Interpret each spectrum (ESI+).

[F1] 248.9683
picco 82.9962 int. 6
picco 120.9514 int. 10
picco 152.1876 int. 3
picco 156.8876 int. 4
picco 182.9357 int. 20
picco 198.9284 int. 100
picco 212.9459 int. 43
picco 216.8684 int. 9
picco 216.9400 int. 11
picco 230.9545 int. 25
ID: Likely inorganic or metal-containing ion. Eluted at 0.6 min.

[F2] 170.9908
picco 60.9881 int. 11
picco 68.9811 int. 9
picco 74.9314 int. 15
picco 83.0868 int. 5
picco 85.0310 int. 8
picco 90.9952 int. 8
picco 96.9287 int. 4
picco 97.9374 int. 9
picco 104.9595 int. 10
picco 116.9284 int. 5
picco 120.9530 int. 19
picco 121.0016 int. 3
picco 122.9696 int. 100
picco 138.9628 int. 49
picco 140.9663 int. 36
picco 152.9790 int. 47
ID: Likely inorganic or metal-containing ion. Eluted at 0.6 min.

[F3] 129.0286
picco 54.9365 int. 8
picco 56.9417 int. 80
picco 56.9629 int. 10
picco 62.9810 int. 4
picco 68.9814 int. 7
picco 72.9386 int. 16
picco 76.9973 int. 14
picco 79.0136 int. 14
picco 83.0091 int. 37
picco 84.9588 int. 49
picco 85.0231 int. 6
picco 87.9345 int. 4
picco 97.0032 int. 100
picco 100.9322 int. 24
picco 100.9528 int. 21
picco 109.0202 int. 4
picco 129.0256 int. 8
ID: Likely inorganic or metal-containing ion. A better scan would help confirm this. Eluted at 0.3 min.

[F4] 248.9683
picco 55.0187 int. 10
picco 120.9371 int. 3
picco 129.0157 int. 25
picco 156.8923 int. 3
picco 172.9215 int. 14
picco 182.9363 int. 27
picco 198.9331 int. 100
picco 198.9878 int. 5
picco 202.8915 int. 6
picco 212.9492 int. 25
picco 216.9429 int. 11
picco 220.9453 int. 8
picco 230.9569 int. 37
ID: Likely inorganic or metal-containing ion. Eluted at 0.1 min.

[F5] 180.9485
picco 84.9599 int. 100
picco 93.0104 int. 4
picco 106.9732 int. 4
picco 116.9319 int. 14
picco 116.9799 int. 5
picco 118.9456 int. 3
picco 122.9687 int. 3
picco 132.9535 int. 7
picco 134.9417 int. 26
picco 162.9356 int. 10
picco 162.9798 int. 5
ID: Likely inorganic or metal-containing ion. Eluted at 0.1 min.

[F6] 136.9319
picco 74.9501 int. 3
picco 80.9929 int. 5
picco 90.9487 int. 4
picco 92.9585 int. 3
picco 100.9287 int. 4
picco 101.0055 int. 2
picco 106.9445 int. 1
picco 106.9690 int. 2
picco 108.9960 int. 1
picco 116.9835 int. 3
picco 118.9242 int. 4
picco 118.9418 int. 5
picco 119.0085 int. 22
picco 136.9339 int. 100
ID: Likely inorganic or metal-containing ion. Eluted at 0.5 min.

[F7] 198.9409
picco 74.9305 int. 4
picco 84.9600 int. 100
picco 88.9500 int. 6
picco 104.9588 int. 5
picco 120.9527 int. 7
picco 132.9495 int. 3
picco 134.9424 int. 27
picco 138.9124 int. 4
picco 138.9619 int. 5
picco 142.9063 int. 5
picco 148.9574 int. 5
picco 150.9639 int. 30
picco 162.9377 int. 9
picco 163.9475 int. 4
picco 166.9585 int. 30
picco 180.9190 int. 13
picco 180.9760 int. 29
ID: Likely inorganic or metal-containing ion. Eluted at 0.3 min.

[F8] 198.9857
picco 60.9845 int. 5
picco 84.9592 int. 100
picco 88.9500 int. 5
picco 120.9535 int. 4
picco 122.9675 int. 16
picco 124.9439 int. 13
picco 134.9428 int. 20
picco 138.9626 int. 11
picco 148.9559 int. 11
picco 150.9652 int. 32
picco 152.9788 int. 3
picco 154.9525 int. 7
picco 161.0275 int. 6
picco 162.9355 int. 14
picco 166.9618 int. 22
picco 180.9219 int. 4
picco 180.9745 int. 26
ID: Likely inorganic or metal-containing ion. Eluted at 0.2 min.

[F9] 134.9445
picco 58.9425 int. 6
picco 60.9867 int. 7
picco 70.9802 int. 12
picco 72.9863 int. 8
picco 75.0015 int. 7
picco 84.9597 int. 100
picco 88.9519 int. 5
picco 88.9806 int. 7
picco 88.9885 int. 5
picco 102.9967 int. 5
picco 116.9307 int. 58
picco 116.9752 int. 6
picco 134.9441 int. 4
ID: Likely inorganic or metal-containing ion. Eluted at 0.6 min.

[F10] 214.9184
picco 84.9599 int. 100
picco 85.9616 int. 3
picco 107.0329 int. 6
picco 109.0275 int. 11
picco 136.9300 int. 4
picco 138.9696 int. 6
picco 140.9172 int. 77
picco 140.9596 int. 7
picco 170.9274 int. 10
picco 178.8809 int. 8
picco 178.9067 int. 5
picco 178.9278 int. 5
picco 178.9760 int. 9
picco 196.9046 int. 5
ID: Likely inorganic or metal-containing ion. Eluted at 0.1 min.

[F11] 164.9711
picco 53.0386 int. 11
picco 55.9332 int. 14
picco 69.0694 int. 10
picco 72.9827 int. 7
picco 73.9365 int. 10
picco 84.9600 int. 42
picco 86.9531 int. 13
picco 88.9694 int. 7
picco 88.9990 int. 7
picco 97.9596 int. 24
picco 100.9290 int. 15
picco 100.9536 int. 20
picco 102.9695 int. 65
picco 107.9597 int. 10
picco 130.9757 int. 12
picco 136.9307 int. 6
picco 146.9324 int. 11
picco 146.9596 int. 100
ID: Likely inorganic or metal-containing ion. Eluted at 0.6 min.

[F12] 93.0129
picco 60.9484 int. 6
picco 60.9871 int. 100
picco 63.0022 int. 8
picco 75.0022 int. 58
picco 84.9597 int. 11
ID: Neutral losses: H2O to 75.0022, CH4O to 60.9871. No confident formula. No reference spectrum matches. Eluted at 0.1 min.

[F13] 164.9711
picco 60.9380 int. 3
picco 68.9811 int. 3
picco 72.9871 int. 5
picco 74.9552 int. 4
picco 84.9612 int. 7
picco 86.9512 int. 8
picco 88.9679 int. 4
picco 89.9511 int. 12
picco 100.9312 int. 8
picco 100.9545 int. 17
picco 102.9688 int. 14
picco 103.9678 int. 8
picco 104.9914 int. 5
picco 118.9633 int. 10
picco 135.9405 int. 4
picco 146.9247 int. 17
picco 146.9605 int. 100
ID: Likely inorganic or metal-containing ion. Eluted at 0.1 min.

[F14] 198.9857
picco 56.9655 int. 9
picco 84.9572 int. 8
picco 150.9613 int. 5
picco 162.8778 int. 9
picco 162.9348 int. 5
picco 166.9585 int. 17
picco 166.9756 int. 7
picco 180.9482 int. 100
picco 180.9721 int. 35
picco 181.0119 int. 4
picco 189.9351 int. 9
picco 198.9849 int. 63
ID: Likely inorganic or metal-containing ion. Eluted at 0.7 min.

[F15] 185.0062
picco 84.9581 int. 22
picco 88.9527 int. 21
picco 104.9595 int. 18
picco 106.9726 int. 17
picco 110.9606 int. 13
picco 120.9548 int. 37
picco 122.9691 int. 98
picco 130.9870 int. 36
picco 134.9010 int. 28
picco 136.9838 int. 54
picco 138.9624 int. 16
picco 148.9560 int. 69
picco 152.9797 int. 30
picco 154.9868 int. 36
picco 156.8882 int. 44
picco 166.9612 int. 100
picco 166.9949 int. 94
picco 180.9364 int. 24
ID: Likely inorganic or metal-containing ion. Eluted at 0.2 min.

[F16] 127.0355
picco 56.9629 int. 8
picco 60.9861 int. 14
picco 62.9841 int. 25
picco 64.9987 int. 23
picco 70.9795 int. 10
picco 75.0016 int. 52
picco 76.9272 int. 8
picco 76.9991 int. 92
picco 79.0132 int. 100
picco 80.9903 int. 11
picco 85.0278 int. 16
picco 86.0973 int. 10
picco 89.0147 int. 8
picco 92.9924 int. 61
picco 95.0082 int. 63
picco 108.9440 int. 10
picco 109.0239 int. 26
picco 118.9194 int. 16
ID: Likely magnesium adduct ion: MgC3H7N2O2+. Eluted at 0.1 min.

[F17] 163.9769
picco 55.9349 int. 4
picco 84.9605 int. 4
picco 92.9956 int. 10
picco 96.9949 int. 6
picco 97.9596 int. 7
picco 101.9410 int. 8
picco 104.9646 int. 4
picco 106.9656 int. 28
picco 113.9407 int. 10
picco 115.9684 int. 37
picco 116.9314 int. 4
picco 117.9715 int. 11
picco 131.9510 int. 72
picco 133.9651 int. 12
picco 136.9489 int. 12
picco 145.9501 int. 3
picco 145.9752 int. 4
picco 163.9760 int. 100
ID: Likely inorganic or metal-containing ion. Eluted at 0.7 min.

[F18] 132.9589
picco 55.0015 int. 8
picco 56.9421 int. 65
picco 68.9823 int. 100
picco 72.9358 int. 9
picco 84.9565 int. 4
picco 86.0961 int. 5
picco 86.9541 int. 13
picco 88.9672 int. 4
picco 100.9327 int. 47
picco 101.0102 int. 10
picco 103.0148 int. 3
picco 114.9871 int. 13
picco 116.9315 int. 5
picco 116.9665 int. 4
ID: Likely inorganic or metal-containing ion. Eluted at 0.6 min.

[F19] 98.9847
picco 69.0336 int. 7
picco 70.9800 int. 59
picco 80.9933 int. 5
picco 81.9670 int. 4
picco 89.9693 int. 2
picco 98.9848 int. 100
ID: Likely inorganic or metal-containing ion. A better scan would help confirm this. Eluted at 0.7 min.

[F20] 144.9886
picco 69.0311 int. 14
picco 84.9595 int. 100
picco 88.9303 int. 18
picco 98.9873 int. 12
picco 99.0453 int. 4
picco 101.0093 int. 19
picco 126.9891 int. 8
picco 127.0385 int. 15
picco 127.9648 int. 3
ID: Likely inorganic or metal-containing ion. Eluted at 0.7 min.

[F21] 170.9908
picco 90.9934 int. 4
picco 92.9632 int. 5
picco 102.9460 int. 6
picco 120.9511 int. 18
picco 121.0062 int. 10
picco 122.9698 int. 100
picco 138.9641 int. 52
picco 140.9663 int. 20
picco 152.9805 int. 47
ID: Likely inorganic or metal-containing ion. Eluted at 0.1 min.

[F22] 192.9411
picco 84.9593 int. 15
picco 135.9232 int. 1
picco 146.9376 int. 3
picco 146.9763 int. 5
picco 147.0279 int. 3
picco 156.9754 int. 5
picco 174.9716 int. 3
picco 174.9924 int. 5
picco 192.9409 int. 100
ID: Likely inorganic or metal-containing ion. Eluted at 0.2 min.

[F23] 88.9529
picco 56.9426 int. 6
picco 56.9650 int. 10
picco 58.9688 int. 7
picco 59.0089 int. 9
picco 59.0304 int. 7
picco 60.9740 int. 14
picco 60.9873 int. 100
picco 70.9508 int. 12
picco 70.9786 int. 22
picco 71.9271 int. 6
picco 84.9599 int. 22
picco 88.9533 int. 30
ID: Likely inorganic or metal-containing ion. Eluted at 0.1 min.

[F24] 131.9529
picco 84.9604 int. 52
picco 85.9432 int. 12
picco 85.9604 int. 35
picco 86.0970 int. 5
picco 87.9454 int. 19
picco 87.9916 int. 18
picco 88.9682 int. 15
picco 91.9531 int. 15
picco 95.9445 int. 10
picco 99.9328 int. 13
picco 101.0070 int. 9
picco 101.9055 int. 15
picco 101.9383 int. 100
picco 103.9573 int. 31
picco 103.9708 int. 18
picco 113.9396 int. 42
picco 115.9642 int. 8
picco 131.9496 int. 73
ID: Likely inorganic or metal-containing ion. Eluted at 0.4 min.

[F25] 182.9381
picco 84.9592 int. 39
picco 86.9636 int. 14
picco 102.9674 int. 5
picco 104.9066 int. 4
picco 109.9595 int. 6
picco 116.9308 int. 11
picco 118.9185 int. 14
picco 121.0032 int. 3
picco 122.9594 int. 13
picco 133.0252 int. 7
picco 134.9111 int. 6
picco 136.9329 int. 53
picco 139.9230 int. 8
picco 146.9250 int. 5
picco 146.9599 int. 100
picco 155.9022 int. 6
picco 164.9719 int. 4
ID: Likely inorganic or metal-containing ion. Eluted at 0.4 min.

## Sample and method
Source: Mus musculus
Instrument: 6545 Q-TOF LC/MS
Extract: chloroform-methanol-water (1:3:1)
Treatment: LPS, no vesicle treatment
Health: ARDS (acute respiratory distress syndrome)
Latitude and longitude as deposited: 40.00 N, 83.02 W
Material: bronchoalveolar lavage fluid
Title: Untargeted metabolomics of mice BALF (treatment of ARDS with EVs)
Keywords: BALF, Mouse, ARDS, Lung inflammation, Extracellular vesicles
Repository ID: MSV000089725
